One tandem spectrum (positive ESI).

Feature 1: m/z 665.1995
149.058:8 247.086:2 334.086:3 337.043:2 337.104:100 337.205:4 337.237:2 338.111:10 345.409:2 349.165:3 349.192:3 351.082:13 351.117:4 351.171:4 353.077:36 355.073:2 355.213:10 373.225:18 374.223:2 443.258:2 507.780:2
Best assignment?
Ion formula probably C36H34NaO11+. Another ion of the same compound would help confirm this. Estimated probability 0.52. Retention 5.3 min.
Assigned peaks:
  337.104 = C20H17O5+
  351.082 = C18H16NaO6+
  351.117 = C19H20NaO5+

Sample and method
Sample origin: Homo sapiens
MS platform: maXis
Study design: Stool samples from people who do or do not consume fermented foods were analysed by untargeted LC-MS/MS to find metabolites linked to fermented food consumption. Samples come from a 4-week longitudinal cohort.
Run details: material: feces
Project: Danone fermentation study
Keywords: fecal, fermentation, fermented foods
Accession: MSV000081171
